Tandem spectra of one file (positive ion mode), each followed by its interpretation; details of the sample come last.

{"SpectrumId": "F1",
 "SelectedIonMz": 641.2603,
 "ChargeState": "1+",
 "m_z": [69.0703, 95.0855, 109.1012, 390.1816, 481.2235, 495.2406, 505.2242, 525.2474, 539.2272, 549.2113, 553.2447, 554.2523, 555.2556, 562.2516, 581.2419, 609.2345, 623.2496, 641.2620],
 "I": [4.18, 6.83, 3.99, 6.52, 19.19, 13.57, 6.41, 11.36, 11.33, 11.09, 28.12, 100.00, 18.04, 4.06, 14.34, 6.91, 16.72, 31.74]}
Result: Ion C35H37N4O8+, likely [M+H]+ of C35H36N4O8; structure open. tR 309 s.

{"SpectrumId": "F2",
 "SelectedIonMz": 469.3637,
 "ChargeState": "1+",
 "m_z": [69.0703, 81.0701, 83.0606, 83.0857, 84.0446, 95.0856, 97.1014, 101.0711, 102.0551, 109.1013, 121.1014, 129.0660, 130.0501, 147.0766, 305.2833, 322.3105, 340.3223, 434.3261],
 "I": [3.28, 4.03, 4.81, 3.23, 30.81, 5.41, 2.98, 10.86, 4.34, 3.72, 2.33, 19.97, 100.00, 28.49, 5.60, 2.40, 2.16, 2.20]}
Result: Ion C26H49N2O5+, likely [M+H]+ of C26H48N2O5; structure open. (p = 0.90). tR 300 s.
Ranked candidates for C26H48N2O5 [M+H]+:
- CC(=O)CCCCCCCCCCCCCCCCCCC(=O)NC(CCC(N)=O)C(=O)O (in silico) (0.17)
- none of these (0.83)
Peak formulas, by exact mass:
- 81.0701: C6H9+
- 83.0606: C4H7N2+
- 84.0446: C4H6NO+
- 95.0856: C7H11+
- 101.0711: C4H9N2O+
- 102.0551: C4H8NO2+
- 129.0660: C5H9N2O2+
- 130.0501: C5H8NO3+
- 147.0766: C5H11N2O3+
- 305.2833: C21H37O+

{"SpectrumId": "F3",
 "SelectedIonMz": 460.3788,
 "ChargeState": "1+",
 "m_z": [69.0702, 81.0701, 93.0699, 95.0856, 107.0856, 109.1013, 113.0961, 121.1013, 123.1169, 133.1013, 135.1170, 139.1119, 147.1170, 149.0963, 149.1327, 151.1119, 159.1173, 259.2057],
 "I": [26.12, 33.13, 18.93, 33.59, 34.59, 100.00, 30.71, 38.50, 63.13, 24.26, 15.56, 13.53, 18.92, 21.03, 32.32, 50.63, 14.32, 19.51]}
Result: Ion C29H50NO3+, likely [M+NH4]+ of C29H46O3; structure open. (p = 0.85). tR 311 s.
Peak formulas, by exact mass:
- 69.0702: C5H9+
- 81.0701: C6H9+
- 93.0699: C7H9+
- 95.0856: C7H11+
- 107.0856: C8H11+
- 109.1013: C8H13+
- 113.0961: C7H13O+
- 121.1013: C9H13+
- 123.1169: C9H15+
- 133.1013: C10H13+
- 135.1170: C10H15+
- 139.1119: C9H15O+
- 147.1170: C11H15+
- 149.0963: C10H13O+
- 149.1327: C11H17+
- 151.1119: C10H15O+
- 159.1173: C12H15+
- 259.2057: C18H27O+

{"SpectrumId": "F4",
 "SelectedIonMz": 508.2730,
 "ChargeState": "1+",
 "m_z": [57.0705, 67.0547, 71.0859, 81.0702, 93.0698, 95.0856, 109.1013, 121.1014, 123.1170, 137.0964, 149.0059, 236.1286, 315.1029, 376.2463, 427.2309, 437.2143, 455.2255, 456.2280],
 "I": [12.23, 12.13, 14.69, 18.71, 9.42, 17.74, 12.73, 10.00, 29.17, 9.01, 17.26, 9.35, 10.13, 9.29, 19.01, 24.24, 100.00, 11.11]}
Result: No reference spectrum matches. Formula candidates: C27H42NO6S+, score 0.60. Assuming C27H42NO6S+: fragment formulas: 455.2255 C27H35O4S+, 437.2143 C27H33O3S+, 427.2309 C26H35O3S+, 376.2463 C22H34NO4+, 236.1286 C13H18NO3+, 149.0059 C8H5OS+, 137.0964 C9H13O+, 123.1170 C9H15+, 121.1014 C9H13+, 109.1013 C8H13+, 95.0856 C7H11+, 93.0698 C7H9+, 81.0702 C6H9+, 71.0859 C5H11+, 67.0547 C5H7+, 57.0705 C4H9+. tR 301 s.

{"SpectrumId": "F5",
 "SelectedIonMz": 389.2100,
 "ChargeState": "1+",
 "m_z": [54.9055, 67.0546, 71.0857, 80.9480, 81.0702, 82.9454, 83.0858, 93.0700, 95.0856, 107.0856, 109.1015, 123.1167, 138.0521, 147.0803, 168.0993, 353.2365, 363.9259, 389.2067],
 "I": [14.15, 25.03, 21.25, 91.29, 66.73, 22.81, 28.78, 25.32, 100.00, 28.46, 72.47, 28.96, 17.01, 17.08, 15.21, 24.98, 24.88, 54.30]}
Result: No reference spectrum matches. No formula scored well. Low-mass fragments fit 123.1167 C9H15+, 109.1015 C8H13+, 107.0856 C8H11+, 95.0856 C7H11+, 93.0700 C7H9+, 83.0858 C6H11+, 81.0702 C6H9+, 71.0857 C5H11+, 67.0546 C5H7+. tR 312 s.

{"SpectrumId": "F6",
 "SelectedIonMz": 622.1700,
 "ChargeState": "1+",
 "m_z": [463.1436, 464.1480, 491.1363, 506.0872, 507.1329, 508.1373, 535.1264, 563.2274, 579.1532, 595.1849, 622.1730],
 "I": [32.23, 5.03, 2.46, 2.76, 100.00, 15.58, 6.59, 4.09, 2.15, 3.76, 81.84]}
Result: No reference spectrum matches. Formula candidates: C35H28NO10+, score 0.13. tR 311 s.

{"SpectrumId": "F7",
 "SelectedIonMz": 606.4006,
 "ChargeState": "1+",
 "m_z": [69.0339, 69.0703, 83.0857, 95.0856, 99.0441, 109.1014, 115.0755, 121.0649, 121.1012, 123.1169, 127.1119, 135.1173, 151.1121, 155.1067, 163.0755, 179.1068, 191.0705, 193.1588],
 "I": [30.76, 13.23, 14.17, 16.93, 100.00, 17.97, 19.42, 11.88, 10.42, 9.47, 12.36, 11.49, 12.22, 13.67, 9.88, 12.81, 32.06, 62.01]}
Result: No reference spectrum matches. Formula candidates: C34H56NO8+, score 0.38. Low-mass fragments fit 135.1173 C10H15+, 123.1169 C9H15+, 121.1012 C9H13+, 109.1014 C8H13+, 95.0856 C7H11+, 83.0857 C6H11+, 69.0703 C5H9+, 69.0339 C4H5O+. tR 309 s.

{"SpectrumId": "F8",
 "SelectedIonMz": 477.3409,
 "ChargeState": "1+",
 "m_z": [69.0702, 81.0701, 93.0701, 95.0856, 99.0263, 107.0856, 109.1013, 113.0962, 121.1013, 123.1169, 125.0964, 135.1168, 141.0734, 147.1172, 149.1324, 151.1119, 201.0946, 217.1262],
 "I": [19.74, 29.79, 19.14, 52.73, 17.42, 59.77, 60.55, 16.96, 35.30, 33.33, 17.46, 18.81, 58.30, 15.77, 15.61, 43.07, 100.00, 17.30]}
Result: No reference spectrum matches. Formula candidates: C29H49O3S+, score 0.09. Low-mass fragments fit 149.1324 C11H17+, 147.1172 C11H15+, 135.1168 C10H15+, 123.1169 C9H15+, 121.1013 C9H13+, 109.1013 C8H13+, 107.0856 C8H11+, 95.0856 C7H11+, 93.0701 C7H9+, 81.0701 C6H9+, 69.0702 C5H9+. tR 303 s.

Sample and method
Source given for the study: environmental samples
MS platform: Q Exactive
Preparation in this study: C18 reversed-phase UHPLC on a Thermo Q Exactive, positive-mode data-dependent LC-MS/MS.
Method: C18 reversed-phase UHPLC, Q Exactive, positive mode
Data set: EMP 500 Metabolomics
Accession: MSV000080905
